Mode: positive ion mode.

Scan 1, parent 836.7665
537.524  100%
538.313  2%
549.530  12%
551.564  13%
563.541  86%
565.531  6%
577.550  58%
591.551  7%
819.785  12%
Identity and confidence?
Best ion formula, uncertain: C52H102NO6+. RT = 27.8 min.
Peak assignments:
  563.541: C37H71O3+
  537.524: C35H69O3+

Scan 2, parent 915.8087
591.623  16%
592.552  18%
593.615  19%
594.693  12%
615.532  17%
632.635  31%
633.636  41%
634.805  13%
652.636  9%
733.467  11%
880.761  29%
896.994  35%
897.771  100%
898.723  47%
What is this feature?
Best ion formula, uncertain: C57H107N2O6+. This ion alone may not settle the call. RT = 27.6 min

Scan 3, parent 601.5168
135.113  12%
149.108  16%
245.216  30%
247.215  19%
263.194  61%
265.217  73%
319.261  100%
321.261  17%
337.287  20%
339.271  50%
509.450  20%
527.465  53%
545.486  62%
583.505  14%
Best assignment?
Best ion formula, uncertain: C39H69O4+. This scan alone may not settle the call. RT = 27.6 min

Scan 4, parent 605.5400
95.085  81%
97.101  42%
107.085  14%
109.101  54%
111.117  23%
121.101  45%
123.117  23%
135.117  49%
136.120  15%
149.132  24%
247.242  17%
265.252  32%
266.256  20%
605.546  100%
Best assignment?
By mass alone: 149.132 C11H17+, 135.117 C10H15+, 123.117 C9H15+, 121.101 C9H13+, 111.117 C8H15+, 109.101 C8H13+, 107.085 C8H11+, 97.101 C7H13+, 95.085 C7H11+. Formula: undetermined. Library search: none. RT = 28.1 min

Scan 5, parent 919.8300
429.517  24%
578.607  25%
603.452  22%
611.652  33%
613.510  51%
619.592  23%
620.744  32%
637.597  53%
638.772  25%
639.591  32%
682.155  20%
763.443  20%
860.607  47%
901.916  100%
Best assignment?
Best ion formula, uncertain: C57H109N2O6+. The selected precursor is its M+2 isotope peak. RT = 28.1 min

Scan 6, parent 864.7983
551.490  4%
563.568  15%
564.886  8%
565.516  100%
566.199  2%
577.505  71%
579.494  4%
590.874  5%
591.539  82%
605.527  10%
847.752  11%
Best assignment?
Best ion formula, uncertain: C54H106NO6+. This scan alone may not settle the call. Estimated probability 0.77. RT = 28.3 min.
Peak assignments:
  577.505: C36H67NO4+•
  565.516: C36H69O4+

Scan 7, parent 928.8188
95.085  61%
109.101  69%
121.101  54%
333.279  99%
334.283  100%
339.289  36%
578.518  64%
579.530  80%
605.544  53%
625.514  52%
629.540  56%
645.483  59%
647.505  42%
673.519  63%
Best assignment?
Ion formula C59H108NO6+; adduct and structure open. The selected precursor is its M+2 isotope peak. RT = 27.9 min

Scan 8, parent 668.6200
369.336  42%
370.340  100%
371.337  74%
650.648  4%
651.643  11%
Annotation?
Best ion formula, uncertain: C41H82NO5+. This scan alone may not settle the call. RT = 28.4 min

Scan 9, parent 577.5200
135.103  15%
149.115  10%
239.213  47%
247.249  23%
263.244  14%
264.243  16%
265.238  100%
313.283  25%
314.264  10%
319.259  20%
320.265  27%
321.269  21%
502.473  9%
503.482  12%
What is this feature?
Ion formula C37H69O4+; adduct and structure open. This scan alone may not settle the call. RT = 27.6 min

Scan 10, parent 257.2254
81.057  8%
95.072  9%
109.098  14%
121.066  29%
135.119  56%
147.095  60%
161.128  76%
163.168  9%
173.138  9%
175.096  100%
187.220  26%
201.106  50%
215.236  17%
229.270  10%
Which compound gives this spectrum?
Ion formula C19H29+; adduct and structure open. This scan alone may not settle the call. Much of the strong signal is not assigned to this ion. RT = 28.4 min

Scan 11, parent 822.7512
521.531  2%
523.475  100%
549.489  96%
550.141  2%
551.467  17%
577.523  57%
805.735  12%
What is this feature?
Ion formula C51H100NO6+; adduct and structure open. RT = 27.6 min

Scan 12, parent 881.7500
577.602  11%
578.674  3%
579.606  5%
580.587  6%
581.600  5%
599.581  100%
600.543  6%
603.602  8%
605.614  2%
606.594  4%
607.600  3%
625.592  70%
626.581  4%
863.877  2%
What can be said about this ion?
Ion formula C55H102NaO6+; adduct and structure open. This scan alone may not settle the call. RT = 28.1 min

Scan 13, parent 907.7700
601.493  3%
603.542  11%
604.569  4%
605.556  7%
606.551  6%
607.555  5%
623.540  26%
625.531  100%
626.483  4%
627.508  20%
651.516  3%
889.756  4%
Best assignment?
Ion formula C57H104NaO6+; adduct and structure open. This scan alone may not settle the call. RT = 28.1 min

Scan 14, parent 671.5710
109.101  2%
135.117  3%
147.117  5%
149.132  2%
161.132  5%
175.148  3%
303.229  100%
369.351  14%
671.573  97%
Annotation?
Tentatively the lipid CE 18:2 (C45H76O2, [M+Na]+). Estimated probability 0.58. RT = 28.5 min.
Peak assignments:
  671.573: C45H76NaO2+ (precursor)
  369.351: C27H45+
  303.229: C18H32NaO2+
  161.132: C12H17+
  147.117: C11H15+

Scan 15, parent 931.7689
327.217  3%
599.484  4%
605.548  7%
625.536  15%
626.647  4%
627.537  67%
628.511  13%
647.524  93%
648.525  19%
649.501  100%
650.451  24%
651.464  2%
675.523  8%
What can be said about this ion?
Ion formula C59H104NaO6+; adduct and structure open. This scan alone may not settle the call. RT = 28.0 min

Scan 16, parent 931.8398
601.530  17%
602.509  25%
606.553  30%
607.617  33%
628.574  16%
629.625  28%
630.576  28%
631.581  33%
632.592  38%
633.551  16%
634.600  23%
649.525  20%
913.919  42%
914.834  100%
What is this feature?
Best ion formula, uncertain: C58H111N2O6+. This ion alone may not settle the call. RT = 28.3 min

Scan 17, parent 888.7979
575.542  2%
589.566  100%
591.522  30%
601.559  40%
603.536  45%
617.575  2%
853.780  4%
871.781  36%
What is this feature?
Best ion formula, uncertain: C56H106NO6+. RT = 27.8 min

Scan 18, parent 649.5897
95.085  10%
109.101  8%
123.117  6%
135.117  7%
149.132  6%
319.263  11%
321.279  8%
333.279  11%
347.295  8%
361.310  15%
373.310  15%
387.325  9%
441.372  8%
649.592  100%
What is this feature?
Tentatively the lipid CE 18:2 (C45H76O2, [M+H]+). Estimated probability 0.51. RT = 28.4 min.
Peak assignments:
  649.592: C45H77O2+ (precursor)
  441.372: C30H49O2+
  387.325: C26H43O2+
  373.310: C25H41O2+
  361.310: C24H41O2+
  347.295: C23H39O2+
  333.279: C22H37O2+
  321.279: C21H37O2+
  319.263: C21H35O2+
  149.132: C11H17+
  135.117: C10H15+
  123.117: C9H15+
  109.101: C8H13+
  95.085: C7H11+

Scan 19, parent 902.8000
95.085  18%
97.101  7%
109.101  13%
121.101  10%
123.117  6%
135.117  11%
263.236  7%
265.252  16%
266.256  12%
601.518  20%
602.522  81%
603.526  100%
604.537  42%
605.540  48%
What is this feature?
By mass alone: 135.117 C10H15+, 123.117 C9H15+, 121.101 C9H13+, 109.101 C8H13+, 97.101 C7H13+, 95.085 C7H11+. Formula: undetermined. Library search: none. RT = 27.6 min

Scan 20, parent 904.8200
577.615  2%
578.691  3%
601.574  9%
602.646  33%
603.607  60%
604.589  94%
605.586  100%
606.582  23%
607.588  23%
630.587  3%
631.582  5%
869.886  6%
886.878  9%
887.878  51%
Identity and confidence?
Ion formula C57H108NO6+; adduct and structure open. The selected precursor is its M+2 isotope peak. RT = 28.2 min

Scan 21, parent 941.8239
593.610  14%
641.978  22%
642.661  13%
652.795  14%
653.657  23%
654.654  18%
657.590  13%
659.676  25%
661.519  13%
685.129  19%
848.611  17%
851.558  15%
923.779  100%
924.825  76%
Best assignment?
Best ion formula, uncertain: C59H109N2O6+. This ion alone may not settle the call. RT = 27.7 min

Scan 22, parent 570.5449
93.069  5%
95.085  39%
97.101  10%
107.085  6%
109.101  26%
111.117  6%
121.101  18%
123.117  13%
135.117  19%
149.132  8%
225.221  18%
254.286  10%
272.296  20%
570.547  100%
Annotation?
Best ion formula, uncertain: C35H72NO4+. This scan alone may not settle the call. Estimated probability 0.68. RT = 27.6 min.
Peak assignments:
  570.547: C35H72NO4+ (precursor)
  225.221: C15H29O+
  149.132: C11H17+
  135.117: C10H15+
  123.117: C9H15+
  121.101: C9H13+
  111.117: C8H15+
  109.101: C8H13+
  107.085: C8H11+
  97.101: C7H13+
  95.085: C7H11+
  93.069: C7H9+

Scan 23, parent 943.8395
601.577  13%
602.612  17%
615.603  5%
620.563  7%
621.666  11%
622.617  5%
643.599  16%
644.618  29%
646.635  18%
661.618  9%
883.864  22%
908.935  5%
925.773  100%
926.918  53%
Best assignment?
Best ion formula, uncertain: C59H111N2O6+. This ion alone may not settle the call. RT = 28.2 min

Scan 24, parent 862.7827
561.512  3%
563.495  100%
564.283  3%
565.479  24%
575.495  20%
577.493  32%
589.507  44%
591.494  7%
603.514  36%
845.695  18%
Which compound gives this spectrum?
Ion formula C54H104NO6+; adduct and structure open. RT = 27.9 min

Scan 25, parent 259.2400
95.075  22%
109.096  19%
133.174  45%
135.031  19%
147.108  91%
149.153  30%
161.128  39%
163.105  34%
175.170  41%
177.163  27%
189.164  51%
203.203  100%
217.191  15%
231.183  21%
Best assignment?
Ion formula C19H31+; adduct and structure open. This scan alone may not settle the call. Much of the strong signal is not assigned to this ion. RT = 28.4 min

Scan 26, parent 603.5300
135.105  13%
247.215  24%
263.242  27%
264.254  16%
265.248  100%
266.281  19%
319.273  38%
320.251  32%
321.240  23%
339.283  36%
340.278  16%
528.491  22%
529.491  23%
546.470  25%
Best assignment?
Ion formula C39H71O4+; adduct and structure open. This scan alone may not settle the call. RT = 27.8 min

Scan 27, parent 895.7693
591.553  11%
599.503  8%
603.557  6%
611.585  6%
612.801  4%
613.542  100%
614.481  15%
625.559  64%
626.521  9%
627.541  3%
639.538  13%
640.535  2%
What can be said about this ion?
Ion formula C56H104NaO6+; adduct and structure open. This scan alone may not settle the call. RT = 28.3 min

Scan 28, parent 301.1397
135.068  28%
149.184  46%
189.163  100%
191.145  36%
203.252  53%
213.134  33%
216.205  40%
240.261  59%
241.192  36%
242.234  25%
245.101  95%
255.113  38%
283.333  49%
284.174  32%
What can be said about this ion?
Best ion formula, uncertain: C16H22NaO4+. RT = 28.3 min

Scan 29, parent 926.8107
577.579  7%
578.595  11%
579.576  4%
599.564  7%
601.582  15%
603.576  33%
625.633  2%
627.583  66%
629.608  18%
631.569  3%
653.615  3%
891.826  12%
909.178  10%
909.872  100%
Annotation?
Ion formula C59H108NO6+; adduct and structure open. This scan alone may not settle the call. RT = 27.7 min

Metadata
Organism or sample type: Homo sapiens
Acquired on: LTQ Velos ETD
Material: blood plasma
Method: LC-MS/MS lipidomics, positive mode
Clinical group: undiagnosed disease network participant (proband or relative)
Project: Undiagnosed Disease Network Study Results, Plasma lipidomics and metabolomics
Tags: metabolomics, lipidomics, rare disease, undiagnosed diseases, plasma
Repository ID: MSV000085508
